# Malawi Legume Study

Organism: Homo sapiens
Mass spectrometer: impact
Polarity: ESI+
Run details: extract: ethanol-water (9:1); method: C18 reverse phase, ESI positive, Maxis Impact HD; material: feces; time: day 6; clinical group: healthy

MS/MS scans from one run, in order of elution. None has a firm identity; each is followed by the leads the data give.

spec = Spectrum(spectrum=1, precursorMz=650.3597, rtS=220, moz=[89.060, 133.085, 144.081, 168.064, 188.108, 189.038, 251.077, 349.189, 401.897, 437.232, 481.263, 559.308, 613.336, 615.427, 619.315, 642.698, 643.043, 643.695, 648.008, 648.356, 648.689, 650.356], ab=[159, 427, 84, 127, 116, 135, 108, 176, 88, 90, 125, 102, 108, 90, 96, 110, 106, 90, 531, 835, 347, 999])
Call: Neutral losses: CH5N to 619.315. Fragments with one fitting formula: 144.081 C10H10N+, 89.060 C4H9O2+. Often a marker: 89.060 (polyethylene glycol unit); isomers are possible. Formula: undetermined. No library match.

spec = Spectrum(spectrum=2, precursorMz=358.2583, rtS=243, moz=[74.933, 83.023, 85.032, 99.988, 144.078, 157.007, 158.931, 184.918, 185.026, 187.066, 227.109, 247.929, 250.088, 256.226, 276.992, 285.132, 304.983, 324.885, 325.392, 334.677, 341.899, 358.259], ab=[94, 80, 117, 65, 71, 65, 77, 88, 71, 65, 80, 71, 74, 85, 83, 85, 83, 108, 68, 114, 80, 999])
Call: Tentative composition C19H36NO5+. A better scan would help confirm this.

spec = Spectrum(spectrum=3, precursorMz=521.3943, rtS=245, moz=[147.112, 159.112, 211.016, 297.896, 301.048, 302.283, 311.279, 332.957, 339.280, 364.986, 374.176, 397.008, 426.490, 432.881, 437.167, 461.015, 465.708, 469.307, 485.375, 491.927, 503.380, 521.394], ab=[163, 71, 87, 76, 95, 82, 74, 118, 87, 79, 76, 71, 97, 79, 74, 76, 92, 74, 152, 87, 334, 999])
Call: Neutral losses: H2O to 503.380. Fragments: 503.380 C30H51N2O4+, 485.375 C30H49N2O3+, 302.283 C21H36N+, 147.112 C6H15N2O2+. Tentative composition C30H53N2O5+.

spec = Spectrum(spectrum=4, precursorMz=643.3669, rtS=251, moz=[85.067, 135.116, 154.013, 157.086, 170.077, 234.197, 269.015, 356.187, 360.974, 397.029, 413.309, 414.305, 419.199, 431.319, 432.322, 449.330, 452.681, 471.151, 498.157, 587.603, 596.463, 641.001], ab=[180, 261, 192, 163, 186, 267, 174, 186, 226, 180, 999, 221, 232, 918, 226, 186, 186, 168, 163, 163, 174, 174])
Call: Tentative composition C33H55O12+. A better scan would help confirm this. Some main peaks are unassigned, so the spectrum may be mixed.

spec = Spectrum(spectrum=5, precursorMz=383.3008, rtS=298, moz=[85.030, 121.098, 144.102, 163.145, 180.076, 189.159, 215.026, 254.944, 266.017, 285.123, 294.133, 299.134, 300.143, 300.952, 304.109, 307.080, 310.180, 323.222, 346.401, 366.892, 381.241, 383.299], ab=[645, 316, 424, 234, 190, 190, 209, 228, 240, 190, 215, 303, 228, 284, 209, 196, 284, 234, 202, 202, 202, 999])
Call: Fragments with one fitting formula: 144.102 C7H14NO2+. Formula: undetermined. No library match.

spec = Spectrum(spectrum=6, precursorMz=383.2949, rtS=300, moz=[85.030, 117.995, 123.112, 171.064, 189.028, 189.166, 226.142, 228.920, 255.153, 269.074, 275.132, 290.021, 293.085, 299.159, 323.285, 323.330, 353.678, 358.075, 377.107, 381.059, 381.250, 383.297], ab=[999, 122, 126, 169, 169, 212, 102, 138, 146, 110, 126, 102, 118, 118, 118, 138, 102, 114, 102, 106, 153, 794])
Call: Tentative composition C26H39O2+.

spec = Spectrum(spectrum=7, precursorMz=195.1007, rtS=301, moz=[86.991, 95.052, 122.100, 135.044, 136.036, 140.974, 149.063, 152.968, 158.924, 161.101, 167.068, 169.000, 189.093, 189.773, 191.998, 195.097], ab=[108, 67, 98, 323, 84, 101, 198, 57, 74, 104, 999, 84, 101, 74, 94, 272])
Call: Neutral losses: C2H4 to 167.068. C11H15O3+; most likely C11H14O3 as [M+H]+. No structure assigned.

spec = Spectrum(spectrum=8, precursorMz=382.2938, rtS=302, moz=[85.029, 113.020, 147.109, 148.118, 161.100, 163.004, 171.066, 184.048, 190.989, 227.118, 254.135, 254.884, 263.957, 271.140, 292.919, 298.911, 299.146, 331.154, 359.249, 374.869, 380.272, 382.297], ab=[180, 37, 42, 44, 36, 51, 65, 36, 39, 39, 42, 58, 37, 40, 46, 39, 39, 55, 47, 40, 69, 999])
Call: Tentative composition C22H40NO4+. A better scan would help confirm this.

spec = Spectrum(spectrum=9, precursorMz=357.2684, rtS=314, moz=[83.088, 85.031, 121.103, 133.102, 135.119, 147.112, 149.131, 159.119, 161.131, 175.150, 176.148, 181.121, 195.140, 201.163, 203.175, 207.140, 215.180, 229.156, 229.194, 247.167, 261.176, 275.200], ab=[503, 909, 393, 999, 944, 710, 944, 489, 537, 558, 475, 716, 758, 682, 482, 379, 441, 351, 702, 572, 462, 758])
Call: Fragments with one fitting formula: 133.102 C10H13+. Formula: undetermined. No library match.

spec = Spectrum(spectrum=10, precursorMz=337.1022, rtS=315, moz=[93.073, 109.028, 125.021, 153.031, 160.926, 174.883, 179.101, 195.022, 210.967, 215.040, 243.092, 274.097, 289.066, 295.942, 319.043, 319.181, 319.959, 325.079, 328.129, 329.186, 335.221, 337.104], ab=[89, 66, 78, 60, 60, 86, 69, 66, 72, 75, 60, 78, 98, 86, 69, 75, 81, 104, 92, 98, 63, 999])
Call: Tentative composition C18H18NaO5+. This ion alone may not settle the call.

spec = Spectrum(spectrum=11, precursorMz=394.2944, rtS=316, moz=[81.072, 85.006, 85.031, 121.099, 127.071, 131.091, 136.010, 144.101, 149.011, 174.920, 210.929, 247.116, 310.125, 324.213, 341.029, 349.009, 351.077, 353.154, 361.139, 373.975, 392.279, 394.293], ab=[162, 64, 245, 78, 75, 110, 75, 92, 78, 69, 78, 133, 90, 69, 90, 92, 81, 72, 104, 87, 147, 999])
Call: Tentative composition C23H40NO4+. A better scan would help confirm this.

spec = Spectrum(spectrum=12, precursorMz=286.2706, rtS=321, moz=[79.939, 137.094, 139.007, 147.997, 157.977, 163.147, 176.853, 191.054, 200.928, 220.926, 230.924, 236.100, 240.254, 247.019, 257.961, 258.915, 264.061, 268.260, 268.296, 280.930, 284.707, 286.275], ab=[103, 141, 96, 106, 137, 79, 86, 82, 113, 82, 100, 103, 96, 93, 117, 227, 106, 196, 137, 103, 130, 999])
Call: Neutral losses: H2O to 268.260. Formula: undetermined. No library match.

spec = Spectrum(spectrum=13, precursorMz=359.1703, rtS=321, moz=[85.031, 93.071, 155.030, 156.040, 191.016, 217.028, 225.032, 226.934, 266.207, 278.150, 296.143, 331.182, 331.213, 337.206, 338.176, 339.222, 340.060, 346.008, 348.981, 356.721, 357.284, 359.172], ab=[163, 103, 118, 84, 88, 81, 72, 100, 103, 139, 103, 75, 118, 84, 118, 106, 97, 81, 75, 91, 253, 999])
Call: Fragments with one fitting formula: 93.071 C7H9+. Formula: undetermined. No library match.

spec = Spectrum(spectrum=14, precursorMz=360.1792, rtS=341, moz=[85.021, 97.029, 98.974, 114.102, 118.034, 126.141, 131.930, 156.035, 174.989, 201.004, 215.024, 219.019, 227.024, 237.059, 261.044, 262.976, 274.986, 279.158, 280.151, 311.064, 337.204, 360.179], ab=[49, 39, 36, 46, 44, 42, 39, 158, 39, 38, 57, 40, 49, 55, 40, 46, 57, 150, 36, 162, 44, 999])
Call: Fragments with one fitting formula: 114.102 C5H12N3+, 97.029 C5H5O2+. Formula: undetermined. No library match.

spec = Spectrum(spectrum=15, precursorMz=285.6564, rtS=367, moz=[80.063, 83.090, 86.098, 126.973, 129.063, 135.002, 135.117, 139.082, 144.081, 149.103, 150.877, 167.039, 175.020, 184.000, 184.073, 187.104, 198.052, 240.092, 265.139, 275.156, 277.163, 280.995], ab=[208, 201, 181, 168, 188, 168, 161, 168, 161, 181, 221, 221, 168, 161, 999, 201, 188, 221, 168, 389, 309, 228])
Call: Formula: undetermined. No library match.

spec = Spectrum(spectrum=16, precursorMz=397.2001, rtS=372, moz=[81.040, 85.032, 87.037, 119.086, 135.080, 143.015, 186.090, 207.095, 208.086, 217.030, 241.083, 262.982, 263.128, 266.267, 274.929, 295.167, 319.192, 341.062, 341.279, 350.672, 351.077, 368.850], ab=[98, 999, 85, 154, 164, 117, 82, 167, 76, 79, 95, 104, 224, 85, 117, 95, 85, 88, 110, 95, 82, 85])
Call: Tentative composition C24H29O5+. A better scan would help confirm this. Some main peaks are unassigned, so the spectrum may be mixed.

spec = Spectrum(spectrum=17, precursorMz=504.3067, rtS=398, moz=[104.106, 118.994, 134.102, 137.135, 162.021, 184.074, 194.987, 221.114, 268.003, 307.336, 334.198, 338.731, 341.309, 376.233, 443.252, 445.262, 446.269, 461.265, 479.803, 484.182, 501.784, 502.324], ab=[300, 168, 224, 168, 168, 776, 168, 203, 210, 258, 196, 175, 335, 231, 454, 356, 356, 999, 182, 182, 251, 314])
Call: A weak lead: LPE 18:0, C23H48NO7P, [M+Na]+.

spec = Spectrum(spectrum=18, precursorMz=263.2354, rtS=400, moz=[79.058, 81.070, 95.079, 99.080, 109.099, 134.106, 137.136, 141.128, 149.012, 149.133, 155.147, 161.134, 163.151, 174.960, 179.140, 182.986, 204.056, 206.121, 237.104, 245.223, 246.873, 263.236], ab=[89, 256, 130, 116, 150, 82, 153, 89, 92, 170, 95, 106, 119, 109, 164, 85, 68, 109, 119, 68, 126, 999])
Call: Neutral losses: H2O to 245.223. Composition C18H31O+; not identified further. A better scan would help confirm this.

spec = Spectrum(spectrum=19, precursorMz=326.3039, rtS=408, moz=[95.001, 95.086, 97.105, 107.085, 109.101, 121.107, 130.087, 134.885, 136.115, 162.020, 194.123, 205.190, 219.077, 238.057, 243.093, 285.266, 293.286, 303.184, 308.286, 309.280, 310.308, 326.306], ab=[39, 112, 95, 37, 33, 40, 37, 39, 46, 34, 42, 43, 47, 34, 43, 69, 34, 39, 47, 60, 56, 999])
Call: Peaks explained: 309.280 C20H37O2+, 130.087 C6H12NO2+, 107.085 C8H11+, 95.086 C7H11+. Tentative composition C20H40NO2+.

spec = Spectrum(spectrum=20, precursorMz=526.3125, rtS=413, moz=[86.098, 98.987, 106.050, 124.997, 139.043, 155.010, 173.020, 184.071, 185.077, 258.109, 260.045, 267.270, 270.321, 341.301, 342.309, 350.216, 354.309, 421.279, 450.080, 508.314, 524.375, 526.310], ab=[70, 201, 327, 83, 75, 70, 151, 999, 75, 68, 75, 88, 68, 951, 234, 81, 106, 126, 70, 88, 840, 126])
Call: Main product ions: 341.301 C21H41O3+, 173.020 C3H10O6P+, 155.010 C3H8O5P+, 106.050 C3H8NO3+. Likely the lipid LPS 18:0 (C24H48NO9P, [M+H]+). (p = 0.85)

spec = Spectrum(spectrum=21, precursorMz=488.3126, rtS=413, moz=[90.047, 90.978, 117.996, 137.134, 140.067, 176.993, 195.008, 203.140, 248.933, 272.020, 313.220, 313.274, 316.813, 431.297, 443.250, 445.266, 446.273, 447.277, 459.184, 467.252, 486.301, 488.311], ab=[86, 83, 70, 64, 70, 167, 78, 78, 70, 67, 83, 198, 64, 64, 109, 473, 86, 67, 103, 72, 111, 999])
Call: Tentative composition C23H48NNaO6P+. A better scan would help confirm this.

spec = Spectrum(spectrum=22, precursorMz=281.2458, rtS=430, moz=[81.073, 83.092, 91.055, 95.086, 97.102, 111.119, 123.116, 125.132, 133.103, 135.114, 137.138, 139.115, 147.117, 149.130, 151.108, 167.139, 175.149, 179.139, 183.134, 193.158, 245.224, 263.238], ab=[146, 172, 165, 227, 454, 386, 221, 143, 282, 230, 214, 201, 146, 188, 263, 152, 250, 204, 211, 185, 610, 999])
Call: Neutral losses: 2 H2O to 245.224. Main product ions: 263.238 C18H31O+, 245.224 C18H29+, 193.158 C13H21O+, 123.116 C9H15+, 97.102 C7H13+, 95.086 C7H11+. Tentative composition C18H33O2+.
